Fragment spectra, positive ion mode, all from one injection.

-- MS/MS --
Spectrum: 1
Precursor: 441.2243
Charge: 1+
69.070 = 13.0 C5H9+
81.070 = 17.2 C6H9+
90.977 = 5.2
93.070 = 9.4 C7H9+
95.085 = 14.1 C7H11+
107.085 = 9.7 C8H11+
109.101 = 20.4 C8H13+
119.085 = 6.1 C9H11+
121.101 = 9.1 C9H13+
123.117 = 7.1 C9H15+
135.117 = 7.6 C10H15+
147.117 = 5.2 C11H15+
149.133 = 6.4 C11H17+
165.091 = 78.0 C10H13O2+
166.095 = 8.0
203.107 = 8.1 C13H15O2+
205.122 = 14.7 C13H17O2+
441.225 = 100.0 precursor
Result: Ion formula probably C24H34NaO6+. Another ion of the same compound would help confirm this. Confidence 0.85. RT 319 s.

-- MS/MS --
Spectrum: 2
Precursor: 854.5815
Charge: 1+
57.070 = 12.0 C4H9+
71.086 = 26.5 C5H11+
85.101 = 16.1 C6H13+
87.044 = 32.0 C4H7O2+
89.060 = 100.0 C4H9O2+
121.065 = 7.8 C8H9O+
131.070 = 7.9 C6H11O3+
133.086 = 54.3 C6H13O3+
147.080 = 9.9 C10H11O+
149.096 = 5.3 C10H13O+
175.097 = 5.9 C8H15O4+
177.113 = 16.6 C8H17O4+
247.206 = 18.0 C17H27O+
291.231 = 16.8 C19H31O2+
447.344 = 7.6 C28H47O4+
Result: [M+NH4]+ of C43H80O15; a weak lead is CCCCCCCCCc1ccc(OCCOCCOCCOCCOCCOCCOCCOCCOCCOCCOCCOCCOCCOCCO)cc1 or something close to it. Confidence 0.52. RT 321 s.
Chance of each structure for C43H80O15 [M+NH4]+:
CCCCCCCCCc1ccc(OCCOCCOCCOCCOCCOCCOCCOCCOCCOCCOCCOCCOCCOCCO)cc1, p=33%
CCC(C)CCC(CC)c1ccc(OCCOCCOCCOCCOCCOCCOCCOCCOCCOCCOCCOCCOCCOCCO)cc1, p=6%
CCCCCCC(C)(C)c1ccc(OCCOCCOCCOCCOCCOCCOCCOCCOCCOCCOCCOCCOCCOCCO)cc1, p=4%
not listed, p=57%

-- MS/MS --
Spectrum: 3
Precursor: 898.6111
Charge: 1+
57.070 = 14.1 C4H9+
71.086 = 27.2 C5H11+
85.101 = 18.5 C6H13+
87.044 = 31.6 C4H7O2+
89.060 = 100.0 C4H9O2+
121.065 = 7.4 C8H9O+
131.070 = 4.1 C6H11O3+
133.086 = 57.0 C6H13O3+
147.080 = 12.3 C10H11O+
149.095 = 4.0 C10H13O+
177.112 = 13.5 C8H17O4+
247.206 = 13.0 C17H27O+
291.232 = 16.2 C19H31O2+
447.346 = 5.4 C28H47O4+
Result: [M+NH4]+ of C45H84O16; a weak lead is CCCCCCCCCc1ccc(OCCOCCOCCOCCOCCOCCOCCOCCOCCOCCOCCOCCOCCOCCOCCO)cc1 or something close to it. Confidence 0.52. RT 321 s.
Chance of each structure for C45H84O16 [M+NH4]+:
CCCCCCCCCc1ccc(OCCOCCOCCOCCOCCOCCOCCOCCOCCOCCOCCOCCOCCOCCOCCO)cc1, p=38%
CCCCCCCCCc1ccccc1OCCOCCOCCOCCOCCOCCOCCOCCOCCOCCOCCOCCOCCOCCOCCO, p=6%
CCC(C)CCC(CC)c1ccc(OCCOCCOCCOCCOCCOCCOCCOCCOCCOCCOCCOCCOCCOCCOCCO)cc1, p=4%
CCCCCCC(C)(C)c1ccc(OCCOCCOCCOCCOCCOCCOCCOCCOCCOCCOCCOCCOCCOCCOCCO)cc1, p=4%
CCCCCC(C)(CC)c1ccc(OCCOCCOCCOCCOCCOCCOCCOCCOCCOCCOCCOCCOCCOCCOCCO)cc1, p=3%
not listed, p=45%

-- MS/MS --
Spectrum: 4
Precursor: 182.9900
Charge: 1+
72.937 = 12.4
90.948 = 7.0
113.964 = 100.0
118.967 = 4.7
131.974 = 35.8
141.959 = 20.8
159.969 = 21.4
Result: Reads as inorganic or metal-containing ion. Confidence 0.80. RT 321 s.

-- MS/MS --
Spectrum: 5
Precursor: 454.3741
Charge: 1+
57.070 = 21.5 C4H9+
71.086 = 18.9 C5H11+
81.070 = 12.2 C6H9+
85.101 = 19.3 C6H13+
89.060 = 100.0 C4H9O2+
95.085 = 14.1 C7H11+
107.086 = 7.5 C8H11+
109.101 = 12.5 C8H13+
119.085 = 9.6 C9H11+
121.101 = 12.6 C9H13+
133.086 = 53.8 C6H13O3+
133.101 = 8.5 C10H13+
135.117 = 11.0 C10H15+
149.132 = 7.9 C11H17+
177.112 = 14.4 C8H17O4+
189.164 = 7.8 C14H21+
283.175 = 20.3 C12H27O7+ (loss of C11H25N)
437.346 = 15.3 C23H49O7+ (loss of NH3)
Result: [M+NH4]+ of C23H48O7; a weak lead is CCCCCCCCCCCOCCOCCOCCOCCOCCOCCO or something close to it. Confidence 0.61. RT 323 s.
Chance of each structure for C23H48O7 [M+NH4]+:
CCCCCCCCCCCOCCOCCOCCOCCOCCOCCO, p=61%
not listed, p=39%

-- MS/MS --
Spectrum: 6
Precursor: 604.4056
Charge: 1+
57.070 = 9.3 C4H9+
59.050 = 5.3 C3H7O+
71.086 = 27.3 C5H11+
85.101 = 18.1 C6H13+
87.044 = 57.7 C4H7O2+
89.060 = 16.9 C4H9O2+
103.039 = 100.0 C4H7O3+
121.065 = 18.7 C8H9O+
131.070 = 21.6 C6H11O3+
133.086 = 14.7 C6H13O3+
147.065 = 10.1 C6H11O4+
165.091 = 11.4 C10H13O2+
175.097 = 15.5 C8H15O4+
177.127 = 7.6 C12H17O+
191.091 = 6.2 C8H15O5+
235.118 = 5.5 C10H19O6+
247.205 = 15.3 C17H27O+
291.231 = 20.0 C19H31O2+
Result: [M+NH4]+ of C31H54O10; a weak lead is CCCCCCCCCc1ccc(OCCOCCOCCOCCOCCOCCOCCOCC(=O)O)cc1 or something close to it. Likely class: Phenol ethers. Confidence 0.52. RT 323 s.
Chance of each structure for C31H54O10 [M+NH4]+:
CCCCCCCCCc1ccc(OCCOCCOCCOCCOCCOCCOCCOCC(=O)O)cc1, p=39%
CCC(C)CCC(CC)c1ccc(OCCOCCOCCOCCOCCOCCOCCOCC(=O)O)cc1, p=5%
CCCCCCC(C)(C)c1ccc(OCCOCCOCCOCCOCCOCCOCCOCC(=O)O)cc1 (in silico), p=3%
not listed, p=53%

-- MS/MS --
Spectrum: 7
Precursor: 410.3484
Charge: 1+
57.070 = 24.1 C4H9+
71.086 = 18.5 C5H11+
81.070 = 8.7 C6H9+
83.086 = 6.2 C6H11+
85.101 = 19.3 C6H13+
89.060 = 100.0
95.085 = 11.0 C7H11+
109.101 = 7.0 C8H13+
113.000 = 5.9
133.086 = 61.8
149.132 = 6.4 C11H17+
169.026 = 8.6
177.112 = 10.4
195.122 = 6.0 C8H19O5+
239.149 = 38.1 C10H23O6+ (loss of C11H25N)
240.153 = 6.1
353.139 = 15.8
393.321 = 18.9 C21H45O6+ (loss of NH3)
Result: [M+NH4]+ of C21H44O6; a weak lead is 2-[2-[2-[2-(2-undecoxyethoxy)ethoxy]ethoxy]ethoxy]ethanol, CCCCCCCCCCCOCCOCCOCCOCCOCCO or something close to it. Confidence 0.54. RT 323 s.
Chance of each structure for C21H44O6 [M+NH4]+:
2-[2-[2-[2-(2-undecoxyethoxy)ethoxy]ethoxy]ethoxy]ethanol, CCCCCCCCCCCOCCOCCOCCOCCOCCO, p=54%
CC(C)CCCCCCCCOCCOCCOCCOCCOCCO, p=6%
CCCCCCCC(C)CCOCCOCCOCCOCCOCCO, p=5%
CCC(C)CCCCCCCOCCOCCOCCOCCOCCO, p=5%
not listed, p=30%

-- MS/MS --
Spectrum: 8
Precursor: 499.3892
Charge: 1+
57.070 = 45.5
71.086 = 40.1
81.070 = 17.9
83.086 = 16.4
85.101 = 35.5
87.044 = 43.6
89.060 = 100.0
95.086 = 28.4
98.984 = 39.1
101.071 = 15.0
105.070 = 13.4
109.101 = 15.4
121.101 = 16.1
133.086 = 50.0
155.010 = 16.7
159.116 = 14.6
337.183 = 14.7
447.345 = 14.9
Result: Fragments with one fitting formula: 159.116 C12H15+, 121.101 C9H13+, 109.101 C8H13+, 105.070 C8H9+, 101.071 C4H9N2O+, 95.086 C7H11+, 89.060 C4H9O2+, 87.044 C4H7O2+, 85.101 C6H13+, 83.086 C6H11+, 81.070 C6H9+, 71.086 C5H11+, 57.070 C4H9+. Often a marker: 89.060 (polyethylene glycol unit); isomers are possible. Formula: undetermined. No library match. RT 323 s.

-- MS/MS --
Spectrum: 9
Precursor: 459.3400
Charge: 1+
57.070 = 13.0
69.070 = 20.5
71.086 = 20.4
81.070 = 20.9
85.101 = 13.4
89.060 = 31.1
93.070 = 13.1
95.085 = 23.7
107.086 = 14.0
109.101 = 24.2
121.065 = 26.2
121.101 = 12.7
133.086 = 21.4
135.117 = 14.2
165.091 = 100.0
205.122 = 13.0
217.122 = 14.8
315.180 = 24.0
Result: Fragments with one fitting formula: 135.117 C10H15+, 121.101 C9H13+, 109.101 C8H13+, 107.086 C8H11+, 95.085 C7H11+, 93.070 C7H9+, 89.060 C4H9O2+, 85.101 C6H13+, 81.070 C6H9+, 71.086 C5H11+, 69.070 C5H9+, 57.070 C4H9+. Often a marker: 89.060 (polyethylene glycol unit); isomers are possible. Candidate ion formulas, none certain: C24H47N2O6+ 0.30. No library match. RT 324 s.

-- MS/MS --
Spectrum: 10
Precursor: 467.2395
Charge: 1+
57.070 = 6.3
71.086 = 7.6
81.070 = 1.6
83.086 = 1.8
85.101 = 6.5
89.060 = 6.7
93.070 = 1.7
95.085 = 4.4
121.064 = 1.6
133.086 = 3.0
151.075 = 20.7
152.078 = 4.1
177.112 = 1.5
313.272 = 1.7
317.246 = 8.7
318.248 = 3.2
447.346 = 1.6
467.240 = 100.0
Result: Fragments with one fitting formula: 95.085 C7H11+, 93.070 C7H9+, 89.060 C4H9O2+, 85.101 C6H13+, 83.086 C6H11+, 81.070 C6H9+, 71.086 C5H11+, 57.070 C4H9+. Often a marker: 89.060 (polyethylene glycol unit); isomers are possible. Candidate ion formulas, none certain: C23H35N2O8+ 0.11. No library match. RT 324 s.

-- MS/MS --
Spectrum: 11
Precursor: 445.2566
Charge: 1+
81.070 = 12.5 C6H9+
93.070 = 8.7 C7H9+
95.085 = 10.9 C7H11+
107.086 = 8.3 C8H11+
109.101 = 7.1 C8H13+
121.101 = 7.1 C9H13+
123.117 = 4.8 C9H15+
135.117 = 9.4 C10H15+
147.117 = 5.1 C11H15+
151.075 = 10.4 C9H11O2+
165.091 = 33.3 C10H13O2+
166.094 = 4.7
169.086 = 4.6 C9H13O3+
197.081 = 100.0 C10H13O4+
198.084 = 8.4
231.102 = 5.9 C14H15O3+
235.096 = 6.4 C13H15O4+
237.112 = 8.3 C13H17O4+
Result: Ion formula probably C26H37O6+. Confidence 0.57. RT 324 s.

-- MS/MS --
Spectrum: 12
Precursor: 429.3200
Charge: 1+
57.070 = 4.6 C4H9+
69.070 = 10.5 C5H9+
81.070 = 13.6 C6H9+
85.028 = 10.8 C4H5O2+
90.976 = 7.6
95.086 = 20.0 C7H11+
109.101 = 11.3 C8H13+
115.036 = 9.0 C3H8NaO3+
133.065 = 26.2 C9H9O+
151.075 = 87.6 C9H11O2+
165.091 = 100.0 C10H13O2+
166.095 = 37.0
191.106 = 8.6
205.122 = 13.5
249.111 = 9.9
309.277 = 8.2
345.238 = 11.4
411.251 = 17.5
Result: Likely formula C22H46O6 ([M+Na]+, ion C22H46NaO6+). A better scan would help confirm this. Confidence 0.71. RT 325 s.

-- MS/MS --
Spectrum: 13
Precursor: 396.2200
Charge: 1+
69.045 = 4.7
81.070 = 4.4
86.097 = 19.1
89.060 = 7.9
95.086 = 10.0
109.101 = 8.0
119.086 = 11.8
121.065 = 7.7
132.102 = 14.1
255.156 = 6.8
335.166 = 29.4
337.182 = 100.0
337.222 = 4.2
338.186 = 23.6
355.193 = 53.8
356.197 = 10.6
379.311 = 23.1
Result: Fragments with one fitting formula: 119.086 C9H11+, 109.101 C8H13+, 95.086 C7H11+, 89.060 C4H9O2+, 86.097 C5H12N+. Often a marker: 86.097 (leucine or isoleucine immonium); isomers are possible. Candidate ion formulas, none certain: C21H34NO4S+ 0.40. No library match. RT 325 s.

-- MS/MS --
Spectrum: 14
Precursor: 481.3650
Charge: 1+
57.070 = 11.4 C4H9+
59.050 = 9.9 C3H7O+
69.070 = 6.3 C5H9+
71.086 = 9.4 C5H11+
81.070 = 14.2 C6H9+
85.101 = 8.2 C6H13+
89.060 = 16.6
95.085 = 11.6 C7H11+
109.101 = 9.4 C8H13+
126.022 = 7.7
133.086 = 7.6
165.091 = 100.0 C10H13O2+
166.094 = 38.5
191.105 = 6.0
205.122 = 9.5 C13H17O2+
283.176 = 6.1
444.357 = 13.4
481.366 = 99.7 precursor
Result: Ion formula probably C30H50NaO3+. Confidence 0.78. RT 326 s.

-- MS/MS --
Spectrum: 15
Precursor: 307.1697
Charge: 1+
57.070 = 8.8 C4H9+
90.977 = 91.9
91.054 = 100.0 C7H7+
105.033 = 44.8 C7H5O+
105.070 = 15.7 C8H9+
109.101 = 17.0 C8H13+ (loss of C13H10O2)
117.070 = 46.9 C9H9+ (loss of C12H14O2)
129.070 = 65.7 C10H9+ (loss of C11H14O2)
131.086 = 18.6 C10H11+ (loss of C11H12O2)
135.080 = 9.7 C9H11O+ (loss of C12H12O)
141.070 = 25.0 C11H9+ (loss of C10H14O2)
143.086 = 44.2 C11H11+ (loss of C10H12O2)
167.085 = 29.4 C13H11+ (loss of C8H12O2)
205.101 = 21.1 C16H13+ (loss of C5H10O2)
229.101 = 14.8 C18H13+ (loss of C3H10O2)
245.132 = 27.4 C19H17+ (loss of C2H6O2)
257.132 = 18.1 C20H17+ (loss of CH6O2)
275.142 = 19.9 C20H19O+ (loss of CH4O)
Result: Likely formula C21H22O2 ([M+H]+, ion C21H23O2+). Confidence 0.82. RT 327 s.

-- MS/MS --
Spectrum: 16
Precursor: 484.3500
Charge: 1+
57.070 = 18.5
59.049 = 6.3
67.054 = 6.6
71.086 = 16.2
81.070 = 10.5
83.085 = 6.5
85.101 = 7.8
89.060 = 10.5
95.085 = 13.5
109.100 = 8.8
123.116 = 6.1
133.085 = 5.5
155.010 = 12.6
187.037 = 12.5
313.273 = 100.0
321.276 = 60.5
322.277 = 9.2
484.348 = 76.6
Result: Fragments with one fitting formula: 95.085 C7H11+, 89.060 C4H9O2+, 85.101 C6H13+, 83.085 C6H11+, 81.070 C6H9+, 71.086 C5H11+, 67.054 C5H7+, 59.049 C3H7O+, 57.070 C4H9+. Formula: undetermined. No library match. RT 328 s.

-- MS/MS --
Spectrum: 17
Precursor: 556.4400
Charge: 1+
57.070 = 22.6 C4H9+
71.086 = 22.2 C5H11+
73.065 = 5.8 C4H9O+
85.101 = 20.9 C6H13+
87.044 = 8.2 C4H7O2+
89.060 = 100.0 C4H9O2+
90.063 = 5.3
117.091 = 5.8 C6H13O2+
133.086 = 57.3 C6H13O3+
177.112 = 15.8 C8H17O4+
257.247 = 5.7 C16H33O2+
371.227 = 4.2 C16H35O9+ (loss of C12H27N)
447.347 = 4.4
539.417 = 4.1 C28H59O9+ (loss of NH3)
Result: [M+NH4]+ of C28H58O9; probably Octaethylene glycol monododecyl ether, CCCCCCCCCCCCOCCOCCOCCOCCOCCOCCOCCOCCO or a near isomer. Confidence 0.74. RT 328 s.
Chance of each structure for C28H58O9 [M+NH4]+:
Octaethylene glycol monododecyl ether, CCCCCCCCCCCCOCCOCCOCCOCCOCCOCCOCCOCCO, p=74%
not listed, p=26%

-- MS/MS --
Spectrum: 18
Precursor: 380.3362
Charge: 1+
57.070 = 23.0 C4H9+
71.086 = 24.4 C5H11+
85.101 = 16.4 C6H13+
89.060 = 100.0
107.070 = 6.7 C4H11O3+
129.048 = 6.1
133.086 = 41.3
145.043 = 8.3
151.097 = 5.7 C6H15O4+
177.112 = 7.6
195.123 = 52.8 C8H19O5+ (loss of C12H27N)
363.312 = 16.7 C20H43O5+ (loss of NH3)
364.313 = 4.2
Result: [M+NH4]+ of C20H42O5; probably 3,6,9,12-Tetraoxatetracosan-1-ol, CCCCCCCCCCCCOCCOCCOCCOCCO or a near isomer. Confidence 0.79. RT 329 s.
Chance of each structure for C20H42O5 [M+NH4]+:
3,6,9,12-Tetraoxatetracosan-1-ol, CCCCCCCCCCCCOCCOCCOCCOCCO, p=79%
2-[2-[2-[2-(5-methylundecoxy)ethoxy]ethoxy]ethoxy]ethanol, CCCCCCC(C)CCCCOCCOCCOCCOCCO, p=5%
not listed, p=16%

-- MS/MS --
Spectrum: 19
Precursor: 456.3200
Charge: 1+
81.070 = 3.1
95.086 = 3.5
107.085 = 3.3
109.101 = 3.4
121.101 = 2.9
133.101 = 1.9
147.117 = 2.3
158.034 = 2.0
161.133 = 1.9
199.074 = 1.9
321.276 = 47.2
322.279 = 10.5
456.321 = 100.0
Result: Fragments with one fitting formula: 121.101 C9H13+, 109.101 C8H13+, 107.085 C8H11+, 95.086 C7H11+, 81.070 C6H9+. Formula: undetermined. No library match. RT 329 s.

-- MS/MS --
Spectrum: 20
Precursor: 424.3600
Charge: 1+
57.070 = 29.1 C4H9+
69.070 = 15.4 C5H9+
71.086 = 24.1 C5H11+
81.070 = 27.8 C6H9+
85.101 = 13.8 C6H13+
89.060 = 100.0
93.070 = 11.4 C7H9+
95.085 = 30.1 C7H11+
107.085 = 17.9 C8H11+
109.101 = 29.5 C8H13+
121.101 = 18.0 C9H13+
123.117 = 11.7 C9H15+
133.086 = 56.5
135.117 = 14.1 C10H15+
147.117 = 14.0 C11H15+
149.132 = 14.5 C11H17+
239.149 = 26.4 C10H23O6+ (loss of C12H27N)
407.328 = 14.0
Result: [M+NH4]+ of C22H46O6; a weak lead is Laureth-5, CCCCCCCCCCCCOCCOCCOCCOCCOCCO or something close to it. A better scan would help confirm this. Confidence 0.62. RT 330 s.
Chance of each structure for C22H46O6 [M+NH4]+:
Laureth-5, CCCCCCCCCCCCOCCOCCOCCOCCOCCO, p=35%
CCCCCCCCCCC(C)OCCOCCOCCOCCOCCO, p=12%
CCCCCCCCCC(CC)OCCOCCOCCOCCOCCO, p=7%
CCCCCCCC(CCCC)OCCOCCOCCOCCOCCO, p=3%
not listed, p=43%

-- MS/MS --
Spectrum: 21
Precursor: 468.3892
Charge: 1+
57.070 = 26.7 C4H9+
69.070 = 5.7 C5H9+
71.086 = 21.6 C5H11+
73.065 = 6.0 C4H9O+
85.101 = 23.2 C6H13+
89.060 = 100.0
95.085 = 6.1 C7H11+
133.086 = 54.0
177.112 = 14.7
283.174 = 15.2 C12H27O7+ (loss of C12H27N)
451.362 = 16.3 C24H51O7+ (loss of NH3)
Result: [M+NH4]+ of C24H50O7; a weak lead is Hexaethylene glycol monododecyl ether, CCCCCCCCCCCCOCCOCCOCCOCCOCCOCCO or something close to it. Confidence 0.56. RT 330 s.
Chance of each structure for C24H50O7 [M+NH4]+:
Hexaethylene glycol monododecyl ether, CCCCCCCCCCCCOCCOCCOCCOCCOCCOCCO, p=56%
not listed, p=44%

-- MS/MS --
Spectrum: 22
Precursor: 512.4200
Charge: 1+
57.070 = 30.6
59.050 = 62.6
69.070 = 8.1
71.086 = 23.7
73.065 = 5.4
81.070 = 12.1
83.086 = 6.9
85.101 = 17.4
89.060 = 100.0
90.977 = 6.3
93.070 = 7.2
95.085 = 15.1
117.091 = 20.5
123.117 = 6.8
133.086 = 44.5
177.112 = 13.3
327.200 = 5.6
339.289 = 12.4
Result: Fragments with one fitting formula: 123.117 C9H15+, 95.085 C7H11+, 93.070 C7H9+, 89.060 C4H9O2+, 85.101 C6H13+, 83.086 C6H11+, 81.070 C6H9+, 71.086 C5H11+, 69.070 C5H9+, 59.050 C3H7O+, 57.070 C4H9+. Often a marker: 89.060 (polyethylene glycol unit); isomers are possible. Formula: undetermined. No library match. RT 330 s.

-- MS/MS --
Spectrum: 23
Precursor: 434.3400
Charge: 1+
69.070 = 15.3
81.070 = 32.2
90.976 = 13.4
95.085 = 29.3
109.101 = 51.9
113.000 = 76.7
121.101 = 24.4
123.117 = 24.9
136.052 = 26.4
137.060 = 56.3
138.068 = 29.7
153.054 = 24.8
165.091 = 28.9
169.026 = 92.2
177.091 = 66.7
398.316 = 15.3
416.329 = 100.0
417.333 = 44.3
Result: Neutral losses: H2O to 416.329. Fragments with one fitting formula: 123.117 C9H15+, 121.101 C9H13+, 109.101 C8H13+, 95.085 C7H11+, 81.070 C6H9+, 69.070 C5H9+. Formula: undetermined. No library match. RT 330 s.

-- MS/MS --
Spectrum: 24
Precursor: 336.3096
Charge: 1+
57.070 = 30.1 C4H9+
69.070 = 6.5 C5H9+
71.086 = 26.0 C5H11+
81.070 = 6.7 C6H9+
83.086 = 5.6 C6H11+
85.101 = 19.0 C6H13+
89.060 = 100.0
90.063 = 5.3
95.085 = 6.9 C7H11+
97.101 = 4.4 C7H13+
107.070 = 5.2 C4H11O3+
109.101 = 4.1 C8H13+
133.086 = 26.1
151.096 = 80.6 C6H15O4+ (loss of C12H27N)
152.100 = 4.3
319.282 = 13.4 C18H39O4+ (loss of NH3)
Result: [M+NH4]+ of C18H38O4; probably Triethylene Glycol Monododecyl Ether, CCCCCCCCCCCCOCCOCCOCCO or a near isomer. Likely class: Organooxygen compounds. Confidence 0.79. RT 331 s.
Chance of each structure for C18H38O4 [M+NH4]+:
Triethylene Glycol Monododecyl Ether, CCCCCCCCCCCCOCCOCCOCCO, p=79%
2-[2-[2-(10-methylundecoxy)ethoxy]ethoxy]ethanol, CC(C)CCCCCCCCCOCCOCCOCCO, p=3%
not listed, p=18%

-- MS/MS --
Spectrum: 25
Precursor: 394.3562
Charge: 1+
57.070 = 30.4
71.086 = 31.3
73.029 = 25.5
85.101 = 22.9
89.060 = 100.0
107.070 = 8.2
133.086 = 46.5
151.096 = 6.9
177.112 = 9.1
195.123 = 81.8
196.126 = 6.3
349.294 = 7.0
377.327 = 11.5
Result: Fragments with one fitting formula: 107.070 C4H11O3+, 89.060 C4H9O2+, 85.101 C6H13+, 73.029 C3H5O2+, 71.086 C5H11+, 57.070 C4H9+. Often a marker: 89.060 (polyethylene glycol unit); isomers are possible. Formula: undetermined. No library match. RT 332 s.

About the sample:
Species: Mus musculus
Instrument: Q Exactive
Preparation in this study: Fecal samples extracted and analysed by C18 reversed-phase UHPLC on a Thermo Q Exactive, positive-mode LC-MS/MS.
Sample metadata: method: C18 RP UHPLC, Q Exactive, positive mode; medium: high-fat diet; strain: C57BL/6N; time: before sleep disruption; latitude and longitude as deposited: 42.06 N, 87.67 W; material: feces; treatment: control (no sleep disruption)
Study: ONR MouseStudy
Keywords: Sleep Disruption
Accession: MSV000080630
